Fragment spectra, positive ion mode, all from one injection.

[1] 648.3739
113.060/100.0 C6H9O2+
135.080/6.2 C9H11O+
161.096/12.1 C11H13O+
205.122/13.8 C13H17O2+
Which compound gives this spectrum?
Ion C35H54NO10+, likely [M+NH4]+ of C35H50O10; structure open. It comes off at 345 s.

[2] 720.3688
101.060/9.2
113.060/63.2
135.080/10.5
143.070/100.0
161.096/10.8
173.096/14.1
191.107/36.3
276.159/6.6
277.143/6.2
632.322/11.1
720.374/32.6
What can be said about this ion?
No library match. Formula: undetermined. By mass alone: 143.070 C7H11O3+, 135.080 C9H11O+, 113.060 C6H9O2+, 101.060 C5H9O2+. It comes off at 350 s.

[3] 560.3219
113.060/8.4 C6H9O2+
119.085/9.3 C9H11+
121.065/4.1 C8H9O+
123.080/4.4 C8H11O+
133.050/8.5 C5H9O4+
133.101/4.4 C10H13+
135.080/7.0 C9H11O+
150.055/7.7 C8H8NO2+
161.096/8.7 C11H13O+
163.112/61.0 C11H15O+
177.076/6.6 C7H13O5+
178.086/100.0 C10H12NO2+
190.086/7.6 C11H12NO2+
192.102/5.2 C11H14NO2+
194.081/4.6 C10H12NO3+
219.174/38.2 C15H23O+
235.120/10.3 C13H17NO3+•
236.128/18.4 C13H18NO3+
236.177/4.7
296.112/25.7 C14H18NO6+
341.147/21.0 C16H23NO7+•
342.155/34.2 C16H24NO7+
Annotation?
Best ion formula, uncertain: C31H46NO8+. It comes off at 365 s.

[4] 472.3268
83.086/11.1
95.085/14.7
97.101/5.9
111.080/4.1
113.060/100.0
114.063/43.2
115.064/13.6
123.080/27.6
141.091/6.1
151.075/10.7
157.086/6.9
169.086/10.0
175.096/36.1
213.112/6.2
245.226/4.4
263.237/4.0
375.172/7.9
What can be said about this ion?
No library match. Formula: undetermined. By mass alone: 157.086 C8H13O3+, 141.091 C8H13O2+, 123.080 C8H11O+, 113.060 C6H9O2+, 97.101 C7H13+, 95.085 C7H11+, 83.086 C6H11+. It comes off at 365 s.

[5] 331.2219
83.086/1.8 C6H11+
95.085/3.0 C7H11+
104.992/3.3
107.049/4.5 C7H7O+
109.101/2.7 C8H13+
121.028/3.6 C7H5O2+
123.117/3.3 C9H15+
145.065/2.1 C10H9O+
149.023/30.3 C8H5O3+
159.080/2.6 C11H11O+
163.076/2.1 C10H11O2+
163.112/22.6 C11H15O+
167.034/9.2 C8H7O4+
177.091/15.6 C11H13O2+
205.086/12.5
215.144/2.0 C15H19O+
233.154/21.6 C15H21O2+ (CH10N2O3 lost)
261.148/21.2
266.873/2.1
275.165/3.2
285.221/3.0
331.222/100.0 C16H31N2O5+ (precursor)
Best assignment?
Best ion formula, uncertain: C16H31N2O5+. This spectrum alone may not be enough to confirm it. It comes off at 367 s.

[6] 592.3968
81.070/8.9 C6H9+
83.086/100.0 C6H11+
87.044/15.3 C4H7O2+
97.101/34.1 C7H13+
98.984/79.8 H4O4P+
124.938/51.4
139.148/5.8 C10H19+
142.948/4.4
237.125/4.3 C10H22O4P+
281.088/5.1
323.162/46.1 C14H28O6P+
367.126/8.7
368.129/9.4
420.233/5.9
461.303/5.9 C24H46O6P+
505.268/4.8
506.270/22.1
547.339/30.6 C28H52O8P+ (C2H7N lost)
What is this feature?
Best ion formula, uncertain: C30H59NO8P+. It comes off at 384 s.

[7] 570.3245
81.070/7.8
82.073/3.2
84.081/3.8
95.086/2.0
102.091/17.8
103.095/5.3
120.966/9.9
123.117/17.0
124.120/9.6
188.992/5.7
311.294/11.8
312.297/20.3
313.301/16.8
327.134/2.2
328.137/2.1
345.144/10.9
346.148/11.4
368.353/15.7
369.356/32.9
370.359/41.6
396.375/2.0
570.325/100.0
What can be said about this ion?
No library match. Formula: undetermined. By mass alone: 123.117 C9H15+, 102.091 C5H12NO+, 84.081 C5H10N+, 81.070 C6H9+. It comes off at 385 s.

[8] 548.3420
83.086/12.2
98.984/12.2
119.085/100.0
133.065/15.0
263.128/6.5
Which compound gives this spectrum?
Best ion formula, uncertain: C28H52O8P+. The selected precursor is its M+1 isotope peak. It comes off at 389 s.

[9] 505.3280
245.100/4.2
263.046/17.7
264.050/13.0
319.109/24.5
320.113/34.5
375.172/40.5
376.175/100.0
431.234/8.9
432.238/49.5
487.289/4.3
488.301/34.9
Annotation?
Best ion formula, uncertain: C29H47NO4P+. The selected precursor is its M+1 isotope peak. It comes off at 399 s.

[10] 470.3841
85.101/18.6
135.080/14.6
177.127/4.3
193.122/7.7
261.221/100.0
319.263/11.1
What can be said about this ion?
Best ion formula, uncertain: C27H52NO5+. A better scan would help confirm this. Much of the strong signal is not assigned to this ion. It comes off at 404 s.

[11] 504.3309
81.070/4.3 C6H9+
83.086/61.0 C6H11+
87.044/18.6 C4H7O2+
97.101/21.3 C7H13+
101.060/100.0 C5H9O2+
234.112/4.0 C13H16NO3+
262.144/8.1 C15H20NO3+
263.047/7.4
319.109/15.2
372.253/12.4 C23H34NO3+
375.172/35.4
431.235/16.0
458.290/58.9 C27H40NO5+ (C2H6O lost)
476.301/93.8 C27H42NO6+ (C2H4 lost)
487.297/8.6
504.328/9.8 C29H46NO6+ (precursor)
What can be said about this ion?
Best ion formula, uncertain: C29H46NO6+. It comes off at 415 s.

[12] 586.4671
85.101/17.8 C6H13+
117.091/5.9 C6H13O2+
119.086/26.2 C9H11+
133.065/4.9 C9H9O+
135.080/11.0 C9H11O+
175.112/5.3 C12H15O+
177.127/6.1 C12H17O+
193.122/8.2 C12H17O2+
261.221/100.0 C18H29O+
319.263/13.8 C21H35O2+
Which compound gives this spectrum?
Best ion formula, uncertain: C33H64NO7+. It comes off at 426 s.

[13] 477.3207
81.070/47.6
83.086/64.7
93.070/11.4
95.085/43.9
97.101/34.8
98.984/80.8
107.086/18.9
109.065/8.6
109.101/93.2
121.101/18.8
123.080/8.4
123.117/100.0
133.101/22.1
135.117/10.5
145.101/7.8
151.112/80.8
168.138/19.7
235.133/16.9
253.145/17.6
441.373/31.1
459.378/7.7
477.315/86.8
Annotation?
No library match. Formula: undetermined. By mass alone: 168.138 C10H18NO+, 151.112 C10H15O+, 145.101 C11H13+, 135.117 C10H15+, 133.101 C10H13+, 123.117 C9H15+, 121.101 C9H13+, 109.101 C8H13+, 109.065 C7H9O+, 107.086 C8H11+, 97.101 C7H13+, 95.085 C7H11+, 93.070 C7H9+, 83.086 C6H11+, 81.070 C6H9+. It comes off at 433 s.

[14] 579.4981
81.070/57.2 C6H9+
83.086/42.5 C6H11+
95.086/64.3 C7H11+
97.101/38.6 C7H13+
107.085/19.5 C8H11+
109.101/37.9 C8H13+
111.117/21.9 C8H15+
113.060/44.5 C6H9O2+
121.101/27.0 C9H13+
123.117/22.7 C9H15+
133.101/19.2 C10H13+
135.117/26.0 C10H15+
137.133/13.4 C10H17+
147.117/18.4 C11H15+
149.133/14.9 C11H17+
161.133/14.5 C12H17+
245.226/21.9 C18H29+
263.237/30.6 C18H31O+
279.232/100.0 C18H31O2+
281.247/13.8 C18H33O2+
299.257/28.5 C18H35O3+
561.493/15.0
What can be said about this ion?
Ion C36H67O5+, likely [M+H]+ of C36H66O5; structure open. Likely class: Fatty Acyls. It comes off at 436 s.
Structure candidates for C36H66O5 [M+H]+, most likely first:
  CCCCCCC(O)CC=CCCCCCCCC(=O)OC(CC=CCCCCCCCC(=O)O)CCCCCC (14%)
  CCCCCCC(CCCCCCCCCCC(=O)O)OC(=O)CCCCCCCC=CCC1OC1CCCCC (in silico) (7%)
  CCCCCC=CCC(CCCCCCCCC(=O)O)OC(CC=CCCCCC)CCCCCCCCC(=O)O (5%)
  CCCCCC=CCCC(CCCCCCCC(=O)O)OC(CCC=CCCCCC)CCCCCCCC(=O)O (3%)
  none of these (71%)

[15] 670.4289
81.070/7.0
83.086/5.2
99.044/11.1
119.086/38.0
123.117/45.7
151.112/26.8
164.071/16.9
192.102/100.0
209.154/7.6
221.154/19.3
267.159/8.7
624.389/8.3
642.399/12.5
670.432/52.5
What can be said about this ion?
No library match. Candidate ion formulas, none certain: C32H65NO11P+ (score 0.57, explains 100%). Assuming C32H65NO11P+: fragment formulas: 642.399 C30H61NO11P+, 624.389 C30H59NO10P+, 267.159 C15H23O4+, 221.154 C14H21O2+, 209.154 C13H21O2+, 192.102 C11H14NO2+, 164.071 C9H10NO2+, 151.112 C10H15O+, 123.117 C9H15+, 119.086 C9H11+, 99.044 C5H7O2+, 83.086 C6H11+, 81.070 C6H9+. Losses from the precursor: C2H4 to 642.399. It comes off at 444 s.

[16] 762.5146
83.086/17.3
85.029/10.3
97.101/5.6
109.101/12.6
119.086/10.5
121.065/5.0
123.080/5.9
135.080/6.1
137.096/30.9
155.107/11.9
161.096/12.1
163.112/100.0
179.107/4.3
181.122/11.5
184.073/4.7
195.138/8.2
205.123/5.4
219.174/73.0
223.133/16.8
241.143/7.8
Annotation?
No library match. Formula: undetermined. By mass alone: 163.112 C11H15O+, 155.107 C9H15O2+, 137.096 C9H13O+, 123.080 C8H11O+, 119.086 C9H11+, 109.101 C8H13+, 97.101 C7H13+, 85.029 C4H5O2+, 83.086 C6H11+. It comes off at 446 s.

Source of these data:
Organism: Homo sapiens
MS platform: Q Exactive
Study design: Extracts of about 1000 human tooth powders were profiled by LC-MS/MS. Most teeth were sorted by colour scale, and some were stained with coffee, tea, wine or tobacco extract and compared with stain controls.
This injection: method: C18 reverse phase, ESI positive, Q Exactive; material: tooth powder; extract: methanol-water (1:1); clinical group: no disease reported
Data set: phase2 1000 teeth
